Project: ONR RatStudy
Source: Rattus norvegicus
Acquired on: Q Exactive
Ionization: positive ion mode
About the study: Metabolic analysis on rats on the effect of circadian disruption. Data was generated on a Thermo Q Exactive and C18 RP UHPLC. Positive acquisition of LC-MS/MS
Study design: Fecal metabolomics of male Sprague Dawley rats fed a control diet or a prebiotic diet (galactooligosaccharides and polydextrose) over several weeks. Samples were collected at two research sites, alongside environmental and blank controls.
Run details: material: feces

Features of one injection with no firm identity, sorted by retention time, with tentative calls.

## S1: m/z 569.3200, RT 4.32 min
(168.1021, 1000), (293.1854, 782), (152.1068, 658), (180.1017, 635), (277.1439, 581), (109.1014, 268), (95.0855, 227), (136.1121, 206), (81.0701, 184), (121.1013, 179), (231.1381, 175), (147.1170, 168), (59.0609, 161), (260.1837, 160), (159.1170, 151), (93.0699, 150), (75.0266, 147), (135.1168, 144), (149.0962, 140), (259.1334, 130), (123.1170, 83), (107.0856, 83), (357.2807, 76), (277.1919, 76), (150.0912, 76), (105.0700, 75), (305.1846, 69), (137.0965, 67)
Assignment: Fragments with one fitting formula: 159.1170 C12H15+, 147.1170 C11H15+, 137.0965 C9H13O+, 136.1121 C9H14N+, 135.1168 C10H15+, 123.1170 C9H15+, 121.1013 C9H13+, 109.1014 C8H13+, 107.0856 C8H11+, 105.0700 C8H9+, 95.0855 C7H11+, 93.0699 C7H9+, 81.0701 C6H9+, 59.0609 C2H7N2+. Formula: undetermined. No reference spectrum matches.

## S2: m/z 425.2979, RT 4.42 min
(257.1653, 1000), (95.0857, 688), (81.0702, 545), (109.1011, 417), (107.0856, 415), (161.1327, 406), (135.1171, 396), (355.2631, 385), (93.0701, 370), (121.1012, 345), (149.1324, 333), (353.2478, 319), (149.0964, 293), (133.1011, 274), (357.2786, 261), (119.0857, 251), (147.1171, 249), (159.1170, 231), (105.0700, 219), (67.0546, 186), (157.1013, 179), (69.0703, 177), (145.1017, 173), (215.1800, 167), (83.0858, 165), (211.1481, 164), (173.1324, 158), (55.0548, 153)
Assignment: Fragments with one fitting formula: 173.1324 C13H17+, 161.1327 C12H17+, 159.1170 C12H15+, 157.1013 C12H13+, 149.1324 C11H17+, 149.0964 C10H13O+, 147.1171 C11H15+, 145.1017 C11H13+, 135.1171 C10H15+, 133.1011 C10H13+, 121.1012 C9H13+, 119.0857 C9H11+, 109.1011 C8H13+, 107.0856 C8H11+, 105.0700 C8H9+, 95.0857 C7H11+, 93.0701 C7H9+, 83.0858 C6H11+, 81.0702 C6H9+, 69.0703 C5H9+, 67.0546 C5H7+, 55.0548 C4H7+. Formula: undetermined. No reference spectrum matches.

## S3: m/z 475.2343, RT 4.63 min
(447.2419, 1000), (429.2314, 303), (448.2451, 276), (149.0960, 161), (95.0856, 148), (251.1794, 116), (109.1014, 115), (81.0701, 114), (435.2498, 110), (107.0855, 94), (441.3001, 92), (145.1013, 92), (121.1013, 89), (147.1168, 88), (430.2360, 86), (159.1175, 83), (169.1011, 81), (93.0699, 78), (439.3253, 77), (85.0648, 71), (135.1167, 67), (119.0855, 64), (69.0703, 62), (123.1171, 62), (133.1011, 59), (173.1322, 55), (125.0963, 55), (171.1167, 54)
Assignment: Fragments with one fitting formula: 173.1322 C13H17+, 171.1167 C13H15+, 169.1011 C13H13+, 159.1175 C12H15+, 147.1168 C11H15+, 145.1013 C11H13+, 135.1167 C10H15+, 133.1011 C10H13+, 123.1171 C9H15+, 121.1013 C9H13+, 119.0855 C9H11+, 109.1014 C8H13+, 107.0855 C8H11+, 95.0856 C7H11+, 93.0699 C7H9+, 81.0701 C6H9+, 69.0703 C5H9+. Candidate ion formulas, none certain: C27H31N4O4+ (81% of fragment height). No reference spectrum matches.

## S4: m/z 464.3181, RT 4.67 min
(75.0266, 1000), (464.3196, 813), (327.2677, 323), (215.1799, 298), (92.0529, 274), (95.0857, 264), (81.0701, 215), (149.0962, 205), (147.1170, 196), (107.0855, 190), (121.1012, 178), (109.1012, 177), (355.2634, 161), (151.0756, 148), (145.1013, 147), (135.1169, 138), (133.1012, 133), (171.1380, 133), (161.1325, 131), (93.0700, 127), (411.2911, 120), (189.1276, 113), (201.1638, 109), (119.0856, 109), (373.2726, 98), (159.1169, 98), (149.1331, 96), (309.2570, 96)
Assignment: Ion formula probably C27H46NO3S+.
Fragment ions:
- 464.3196: C27H46NO3S+ precursor
- 411.2911: C24H43O3S+ loss of C3H3N
- 373.2726: C24H37O3+ loss of C3H9NS
- 355.2634: C24H35O2+
- 327.2677: C23H35O+
- 309.2570: C23H33+
- 215.1799: C16H23+
- 201.1638: C15H21+
- 189.1276: C13H17O+
- 171.1380: C10H19O2+
- 161.1325: C12H17+
- 159.1169: C12H15+
- 151.0756: C9H11O2+
- 149.1331: C11H17+
- 149.0962: C10H13O+
- 147.1170: C11H15+
- 145.1013: C11H13+
- 135.1169: C10H15+
- 133.1012: C10H13+
- 121.1012: C9H13+
- 119.0856: C9H11+
- 109.1012: C8H13+
- 107.0855: C8H11+
- 95.0857: C7H11+
- 93.0700: C7H9+
- 92.0529: C3H10NS+
- 81.0701: C6H9+
- 75.0266: C3H7S+
Possible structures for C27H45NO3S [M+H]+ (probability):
- CSCCNC(=O)CCC(C)C1CCC2C3CCC4CC(O)CCC4(C)C3CC(=O)C12C (in silico), p=12%
- something else, p=88%

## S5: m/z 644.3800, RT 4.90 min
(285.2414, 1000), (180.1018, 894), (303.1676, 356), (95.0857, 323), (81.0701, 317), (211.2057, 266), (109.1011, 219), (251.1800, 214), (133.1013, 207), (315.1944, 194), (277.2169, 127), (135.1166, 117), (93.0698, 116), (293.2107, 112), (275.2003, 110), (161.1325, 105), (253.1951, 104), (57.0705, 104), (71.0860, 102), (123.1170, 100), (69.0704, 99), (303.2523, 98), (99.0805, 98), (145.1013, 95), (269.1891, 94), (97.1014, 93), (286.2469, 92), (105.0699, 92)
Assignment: Fragments with one fitting formula: 161.1325 C12H17+, 145.1013 C11H13+, 135.1166 C10H15+, 133.1013 C10H13+, 123.1170 C9H15+, 109.1011 C8H13+, 105.0699 C8H9+, 97.1014 C7H13+, 95.0857 C7H11+, 93.0698 C7H9+, 81.0701 C6H9+, 71.0860 C5H11+, 69.0704 C5H9+, 57.0705 C4H9+. Candidate ion formulas, none certain: C36H54NO9+ (100% of fragment height). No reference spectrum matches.

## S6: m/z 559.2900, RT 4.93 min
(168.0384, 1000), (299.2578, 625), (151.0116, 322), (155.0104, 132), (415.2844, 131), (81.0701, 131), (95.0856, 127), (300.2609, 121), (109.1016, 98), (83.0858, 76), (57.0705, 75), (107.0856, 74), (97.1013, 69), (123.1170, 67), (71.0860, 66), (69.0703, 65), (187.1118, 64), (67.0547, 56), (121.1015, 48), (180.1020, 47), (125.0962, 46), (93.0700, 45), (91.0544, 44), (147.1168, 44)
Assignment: Fragments with one fitting formula: 123.1170 C9H15+, 109.1016 C8H13+, 107.0856 C8H11+, 97.1013 C7H13+, 95.0856 C7H11+, 83.0858 C6H11+, 81.0701 C6H9+, 71.0860 C5H11+, 69.0703 C5H9+, 67.0547 C5H7+, 57.0705 C4H9+. Formula: undetermined. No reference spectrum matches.

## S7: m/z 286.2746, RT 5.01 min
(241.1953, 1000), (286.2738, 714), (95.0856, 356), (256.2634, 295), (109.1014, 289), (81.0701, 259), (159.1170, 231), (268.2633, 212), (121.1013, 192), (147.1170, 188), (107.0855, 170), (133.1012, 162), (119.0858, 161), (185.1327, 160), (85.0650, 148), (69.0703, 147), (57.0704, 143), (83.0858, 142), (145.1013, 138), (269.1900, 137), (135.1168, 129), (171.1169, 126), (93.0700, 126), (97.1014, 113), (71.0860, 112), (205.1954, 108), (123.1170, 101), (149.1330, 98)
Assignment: Precursor loses H2O to 268.2633, CH2O to 256.2634. Fragments with one fitting formula: 97.1014 C7H13+, 83.0858 C6H11+, 81.0701 C6H9+, 71.0860 C5H11+, 69.0703 C5H9+, 57.0704 C4H9+. Formula: undetermined. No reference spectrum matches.

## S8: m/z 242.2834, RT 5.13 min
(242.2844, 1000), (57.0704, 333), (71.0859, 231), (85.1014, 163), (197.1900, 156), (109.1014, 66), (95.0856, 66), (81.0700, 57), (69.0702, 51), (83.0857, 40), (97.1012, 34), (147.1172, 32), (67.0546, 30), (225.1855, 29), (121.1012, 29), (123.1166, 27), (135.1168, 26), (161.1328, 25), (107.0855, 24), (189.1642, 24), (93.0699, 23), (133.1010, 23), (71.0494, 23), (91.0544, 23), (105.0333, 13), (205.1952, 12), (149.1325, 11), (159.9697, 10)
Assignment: Ion formula probably C16H36N+. Likely class: Organonitrogen compounds.
Fragment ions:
- 242.2844: C16H36N+ precursor
- 97.1012: C7H13+
- 85.1014: C6H13+
- 83.0857: C6H11+
- 71.0859: C5H11+
- 69.0702: C5H9+
- 57.0704: C4H9+

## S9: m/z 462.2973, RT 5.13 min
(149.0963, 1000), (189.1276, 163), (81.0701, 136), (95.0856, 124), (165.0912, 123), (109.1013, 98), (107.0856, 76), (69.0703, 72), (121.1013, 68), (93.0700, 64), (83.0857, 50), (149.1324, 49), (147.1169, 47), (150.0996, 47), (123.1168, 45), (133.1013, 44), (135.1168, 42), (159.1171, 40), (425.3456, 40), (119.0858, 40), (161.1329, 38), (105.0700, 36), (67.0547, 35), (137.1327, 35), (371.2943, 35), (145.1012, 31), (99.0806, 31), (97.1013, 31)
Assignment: Fragments with one fitting formula: 121.1013 C9H13+, 109.1013 C8H13+, 107.0856 C8H11+, 95.0856 C7H11+, 93.0700 C7H9+, 81.0701 C6H9+, 69.0703 C5H9+. Candidate ion formulas, none certain: C23H45NO6P+ (93% of fragment height); C25H40N3O5+ (97% of fragment height). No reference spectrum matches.

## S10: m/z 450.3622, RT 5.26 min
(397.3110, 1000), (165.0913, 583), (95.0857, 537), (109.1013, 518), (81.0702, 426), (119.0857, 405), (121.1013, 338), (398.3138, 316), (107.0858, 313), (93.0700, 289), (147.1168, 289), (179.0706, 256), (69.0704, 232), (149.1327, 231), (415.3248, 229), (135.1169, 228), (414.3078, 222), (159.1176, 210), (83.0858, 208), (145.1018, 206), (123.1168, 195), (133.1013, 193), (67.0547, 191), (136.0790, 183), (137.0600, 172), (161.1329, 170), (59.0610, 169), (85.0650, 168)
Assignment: Precursor loses H2O + NH3 to 415.3248. Fragments with one fitting formula: 161.1329 C12H17+, 159.1176 C12H15+, 149.1327 C11H17+, 147.1168 C11H15+, 145.1018 C11H13+, 135.1169 C10H15+, 133.1013 C10H13+, 123.1168 C9H15+, 121.1013 C9H13+, 119.0857 C9H11+, 109.1013 C8H13+, 107.0858 C8H11+, 95.0857 C7H11+, 93.0700 C7H9+, 83.0858 C6H11+, 81.0702 C6H9+, 69.0704 C5H9+, 67.0547 C5H7+, 59.0610 C2H7N2+. Formula: undetermined. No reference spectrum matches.

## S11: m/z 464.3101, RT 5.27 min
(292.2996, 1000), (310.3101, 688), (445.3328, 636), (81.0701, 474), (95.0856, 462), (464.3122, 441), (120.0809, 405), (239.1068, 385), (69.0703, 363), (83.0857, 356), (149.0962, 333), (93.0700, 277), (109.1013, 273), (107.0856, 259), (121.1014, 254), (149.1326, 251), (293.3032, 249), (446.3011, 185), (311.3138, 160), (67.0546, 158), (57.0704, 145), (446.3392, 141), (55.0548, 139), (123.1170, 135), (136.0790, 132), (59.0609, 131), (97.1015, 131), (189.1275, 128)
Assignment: Precursor loses H2O to 446.3011. Fragments with one fitting formula: 149.1326 C11H17+, 123.1170 C9H15+, 121.1014 C9H13+, 120.0809 C8H10N+, 109.1013 C8H13+, 107.0856 C8H11+, 97.1015 C7H13+, 95.0856 C7H11+, 93.0700 C7H9+, 83.0857 C6H11+, 81.0701 C6H9+, 69.0703 C5H9+, 67.0546 C5H7+, 59.0609 C2H7N2+, 57.0704 C4H9+, 55.0548 C4H7+. Commonly read as 120.0809 (phenylalanine immonium), though other structures fit. Formula: undetermined. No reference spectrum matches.

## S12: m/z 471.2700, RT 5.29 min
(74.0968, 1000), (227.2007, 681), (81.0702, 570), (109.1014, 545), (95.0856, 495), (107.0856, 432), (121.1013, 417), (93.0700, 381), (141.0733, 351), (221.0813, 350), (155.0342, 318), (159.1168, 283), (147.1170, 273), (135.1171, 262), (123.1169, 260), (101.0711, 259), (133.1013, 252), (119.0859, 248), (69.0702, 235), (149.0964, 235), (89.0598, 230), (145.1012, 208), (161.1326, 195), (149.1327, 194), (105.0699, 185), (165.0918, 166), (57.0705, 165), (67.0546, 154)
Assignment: Ion formula probably C21H44O9P+. This scan alone may not settle the call.
Fragment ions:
- 227.2007: C14H27O2+
- 221.0813: C12H13O4+
- 165.0918: C10H13O2+
- 161.1326: C12H17+
- 159.1168: C12H15+
- 155.0342: C7H7O4+
- 149.1327: C11H17+
- 149.0964: C10H13O+
- 147.1170: C11H15+
- 145.1012: C11H13+
- 135.1171: C10H15+
- 133.1013: C10H13+
- 123.1169: C9H15+
- 121.1013: C9H13+
- 119.0859: C9H11+
- 109.1014: C8H13+
- 107.0856: C8H11+
- 105.0699: C8H9+
- 95.0856: C7H11+
- 93.0700: C7H9+
- 89.0598: C4H9O2+
- 81.0702: C6H9+
- 69.0702: C5H9+
- 67.0546: C5H7+
- 57.0705: C4H9+

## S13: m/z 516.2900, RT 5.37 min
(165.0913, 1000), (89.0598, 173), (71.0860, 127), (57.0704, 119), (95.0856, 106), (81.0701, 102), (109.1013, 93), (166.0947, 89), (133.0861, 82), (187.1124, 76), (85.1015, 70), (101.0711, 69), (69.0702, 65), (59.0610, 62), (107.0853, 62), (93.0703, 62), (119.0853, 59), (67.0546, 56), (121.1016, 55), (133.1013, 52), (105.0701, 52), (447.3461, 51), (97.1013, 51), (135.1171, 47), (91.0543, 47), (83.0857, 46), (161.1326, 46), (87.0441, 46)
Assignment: Fragments with one fitting formula: 133.1013 C10H13+, 121.1016 C9H13+, 119.0853 C9H11+, 109.1013 C8H13+, 107.0853 C8H11+, 105.0701 C8H9+, 101.0711 C4H9N2O+, 97.1013 C7H13+, 95.0856 C7H11+, 93.0703 C7H9+, 89.0598 C4H9O2+, 85.1015 C6H13+, 81.0701 C6H9+, 71.0860 C5H11+, 69.0702 C5H9+, 67.0546 C5H7+, 59.0610 C2H7N2+, 57.0704 C4H9+. Commonly read as 89.0598 (polyethylene glycol unit), though other structures fit. Formula: undetermined. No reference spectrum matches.

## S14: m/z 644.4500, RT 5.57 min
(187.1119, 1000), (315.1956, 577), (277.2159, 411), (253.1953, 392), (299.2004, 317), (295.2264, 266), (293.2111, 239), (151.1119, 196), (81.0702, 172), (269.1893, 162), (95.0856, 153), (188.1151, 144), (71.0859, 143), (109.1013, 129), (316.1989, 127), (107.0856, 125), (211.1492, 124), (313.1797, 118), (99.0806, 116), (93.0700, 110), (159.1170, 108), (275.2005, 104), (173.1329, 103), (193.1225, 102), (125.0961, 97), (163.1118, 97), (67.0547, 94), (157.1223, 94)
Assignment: Fragments with one fitting formula: 173.1329 C13H17+, 159.1170 C12H15+, 109.1013 C8H13+, 107.0856 C8H11+, 95.0856 C7H11+, 93.0700 C7H9+, 81.0702 C6H9+, 71.0859 C5H11+, 67.0547 C5H7+. Candidate ion formulas, none certain: C38H62NO7+ (92% of fragment height). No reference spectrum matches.

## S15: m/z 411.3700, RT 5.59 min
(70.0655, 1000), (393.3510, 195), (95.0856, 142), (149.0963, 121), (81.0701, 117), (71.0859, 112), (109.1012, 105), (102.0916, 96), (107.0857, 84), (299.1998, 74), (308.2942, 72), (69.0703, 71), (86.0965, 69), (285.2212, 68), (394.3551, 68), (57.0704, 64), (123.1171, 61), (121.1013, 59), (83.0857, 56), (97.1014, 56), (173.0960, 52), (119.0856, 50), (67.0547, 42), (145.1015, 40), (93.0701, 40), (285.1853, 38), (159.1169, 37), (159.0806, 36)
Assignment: Fragments with one fitting formula: 123.1171 C9H15+, 121.1013 C9H13+, 119.0856 C9H11+, 109.1012 C8H13+, 107.0857 C8H11+, 97.1014 C7H13+, 95.0856 C7H11+, 86.0965 C5H12N+, 83.0857 C6H11+, 81.0701 C6H9+, 71.0859 C5H11+, 70.0655 C4H8N+, 69.0703 C5H9+, 57.0704 C4H9+. Commonly read as 70.0655 (proline immonium), though other structures fit. Candidate ion formulas, none certain: C23H47N4O2+ (81% of fragment height). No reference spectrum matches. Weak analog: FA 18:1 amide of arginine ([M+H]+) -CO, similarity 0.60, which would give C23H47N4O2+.

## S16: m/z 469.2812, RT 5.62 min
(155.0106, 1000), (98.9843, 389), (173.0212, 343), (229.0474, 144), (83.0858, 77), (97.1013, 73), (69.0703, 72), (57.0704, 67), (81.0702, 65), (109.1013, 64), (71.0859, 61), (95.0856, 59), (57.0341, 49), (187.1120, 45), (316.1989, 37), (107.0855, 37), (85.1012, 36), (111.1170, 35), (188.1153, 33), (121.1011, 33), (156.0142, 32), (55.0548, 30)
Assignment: Fragments with one fitting formula: 109.1013 C8H13+, 97.1013 C7H13+, 95.0856 C7H11+, 83.0858 C6H11+, 81.0702 C6H9+, 71.0859 C5H11+, 69.0703 C5H9+, 57.0704 C4H9+. Formula: undetermined. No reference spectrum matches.

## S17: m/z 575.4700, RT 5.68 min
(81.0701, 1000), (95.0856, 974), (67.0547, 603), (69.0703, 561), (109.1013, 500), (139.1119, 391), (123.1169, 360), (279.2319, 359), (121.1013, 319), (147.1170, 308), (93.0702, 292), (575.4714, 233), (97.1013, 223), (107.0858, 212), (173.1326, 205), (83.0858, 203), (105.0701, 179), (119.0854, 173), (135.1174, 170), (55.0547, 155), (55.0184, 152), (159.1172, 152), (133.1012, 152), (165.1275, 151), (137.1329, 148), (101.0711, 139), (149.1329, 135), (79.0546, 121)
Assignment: Ion formula probably C36H63O5+.
Fragment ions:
- 575.4714: C36H63O5+ precursor
- 279.2319: C18H31O2+
- 173.1326: C13H17+
- 165.1275: C11H17O+
- 159.1172: C12H15+
- 149.1329: C11H17+
- 147.1170: C11H15+
- 139.1119: C9H15O+
- 137.1329: C10H17+
- 135.1174: C10H15+
- 133.1012: C10H13+
- 123.1169: C9H15+
- 121.1013: C9H13+
- 119.0854: C9H11+
- 109.1013: C8H13+
- 107.0858: C8H11+
- 105.0701: C8H9+
- 97.1013: C7H13+
- 95.0856: C7H11+
- 93.0702: C7H9+
- 83.0858: C6H11+
- 81.0701: C6H9+
- 79.0546: C6H7+
- 69.0703: C5H9+
- 67.0547: C5H7+
- 55.0547: C4H7+
- 55.0184: C3H3O+

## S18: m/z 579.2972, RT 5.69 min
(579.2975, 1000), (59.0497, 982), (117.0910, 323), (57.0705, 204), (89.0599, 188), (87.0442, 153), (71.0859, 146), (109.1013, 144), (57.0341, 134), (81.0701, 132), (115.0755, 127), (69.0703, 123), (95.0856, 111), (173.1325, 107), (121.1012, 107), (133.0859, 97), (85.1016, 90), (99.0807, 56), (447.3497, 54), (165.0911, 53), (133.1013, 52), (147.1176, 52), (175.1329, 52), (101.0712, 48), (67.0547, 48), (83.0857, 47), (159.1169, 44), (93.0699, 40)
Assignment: Fragments with one fitting formula: 173.1325 C13H17+, 147.1176 C11H15+, 133.1013 C10H13+, 121.1012 C9H13+, 109.1013 C8H13+, 99.0807 C6H11O+, 95.0856 C7H11+, 89.0599 C4H9O2+, 87.0442 C4H7O2+, 85.1016 C6H13+, 81.0701 C6H9+, 71.0859 C5H11+, 69.0703 C5H9+, 59.0497 C3H7O+, 57.0705 C4H9+, 57.0341 C3H5O+. Commonly read as 89.0599 (polyethylene glycol unit), though other structures fit. Candidate ion formulas, none certain: C31H47O8S+ (100% of fragment height); C34H43O8+ (97% of fragment height). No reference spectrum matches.

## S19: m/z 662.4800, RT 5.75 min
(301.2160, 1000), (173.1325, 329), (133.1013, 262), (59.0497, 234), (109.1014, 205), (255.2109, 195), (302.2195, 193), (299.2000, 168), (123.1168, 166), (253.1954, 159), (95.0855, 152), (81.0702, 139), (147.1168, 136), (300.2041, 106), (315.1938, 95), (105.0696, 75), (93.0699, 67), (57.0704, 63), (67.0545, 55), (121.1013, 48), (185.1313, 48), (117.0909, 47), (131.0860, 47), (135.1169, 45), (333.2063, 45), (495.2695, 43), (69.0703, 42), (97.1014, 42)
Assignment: Fragments with one fitting formula: 173.1325 C13H17+, 147.1168 C11H15+, 133.1013 C10H13+, 123.1168 C9H15+, 109.1014 C8H13+, 105.0696 C8H9+, 95.0855 C7H11+, 93.0699 C7H9+, 81.0702 C6H9+, 67.0545 C5H7+, 59.0497 C3H7O+, 57.0704 C4H9+. Formula: undetermined. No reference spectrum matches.
